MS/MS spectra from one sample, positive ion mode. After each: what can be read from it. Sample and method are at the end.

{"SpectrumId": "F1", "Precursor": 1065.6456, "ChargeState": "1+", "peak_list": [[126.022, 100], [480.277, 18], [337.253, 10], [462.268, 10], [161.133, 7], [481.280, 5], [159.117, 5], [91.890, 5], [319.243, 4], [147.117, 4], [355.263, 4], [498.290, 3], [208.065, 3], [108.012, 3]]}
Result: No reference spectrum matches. No formula scored well. Fragments with one fitting formula: 161.133 C12H17+, 159.117 C12H15+. Elutes at 3.3 min.

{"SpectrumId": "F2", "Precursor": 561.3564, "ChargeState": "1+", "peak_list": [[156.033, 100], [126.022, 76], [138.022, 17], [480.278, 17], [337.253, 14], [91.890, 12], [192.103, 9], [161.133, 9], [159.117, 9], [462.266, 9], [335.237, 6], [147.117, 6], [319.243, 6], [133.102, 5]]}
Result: C28H53N2O7S+; most likely C28H49NO7S as [M+NH4]+. No structure assigned. Likely class: Steroids and steroid derivatives. A better scan would help confirm this. Estimated probability 0.90. Elutes at 3.3 min.
Peak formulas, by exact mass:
- m/z 126.022 C2H8NO3S+
- m/z 133.102 C10H13+
- m/z 138.022 C3H8NO3S+
- m/z 147.117 C11H15+
- m/z 156.033 C3H10NO4S+
- m/z 159.117 C12H15+
- m/z 161.133 C12H17+
- m/z 192.103 C11H14NO2+
- m/z 319.243 C16H35N2O2S+
- m/z 335.237 C16H35N2O3S+
- m/z 337.253 C16H37N2O3S+
- m/z 462.266 C26H40NO4S+ (C2H13NO3 lost)
- m/z 480.278 C26H42NO5S+ (C2H11NO2 lost)
Candidates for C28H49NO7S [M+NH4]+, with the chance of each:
- 0.15 CCC1C(O)C2C3CCC(C(C)CCC(=O)NCCS(=O)(=O)O)C3(C)CC(O)C2C2(C)CCC(O)CC12
- 0.04 CCOC1CC2CC(O)CCC2(C)C2CC(O)C3(C)C(C(C)CCC(=O)NCCS(=O)(=O)O)CCC3C12 (in silico)
- 0.04 CCOC1CCC2(C)C(C1)CC(O)C1C2CC(O)C2(C)C(C(C)CCC(=O)NCCS(=O)(=O)O)CCC12 (in silico)
- 0.77 not listed

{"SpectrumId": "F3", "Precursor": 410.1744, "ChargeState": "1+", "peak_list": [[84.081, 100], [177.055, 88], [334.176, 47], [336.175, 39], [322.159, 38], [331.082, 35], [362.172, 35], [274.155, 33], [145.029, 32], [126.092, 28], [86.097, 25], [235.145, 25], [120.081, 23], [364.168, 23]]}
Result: C19H28N3O5S+; most likely C19H27N3O5S as [M+H]+. No structure assigned. A better scan would help confirm this. Estimated probability 0.73. Elutes at 3.2 min.
Peak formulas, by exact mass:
- m/z 84.081 C5H10N+
- m/z 86.097 C5H12N+
- m/z 120.081 C8H10N+
- m/z 126.092 C7H12NO+
- m/z 145.029 C9H5O2+
- m/z 177.055 C10H9O3+
- m/z 235.145 C13H19N2O2+
- m/z 274.155 C15H20N3O2+
- m/z 322.159 C16H24N3O2S+ (C3H4O3 lost)
- m/z 334.176 C17H24N3O4+ (C2H4OS lost)
- m/z 336.175 C17H26N3O2S+ (C2H2O3 lost)
- m/z 362.172 C18H24N3O5+ (CH4S lost)
- m/z 364.168 C18H26N3O3S+ (CH2O2 lost)

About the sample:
Organism: Mus musculus
Acquired on: Q Exactive
Sample metadata: genotype: germ-free; material: feces; treatment: none (germ-free)
Project: Mono-Colonized GF Reporter Mice
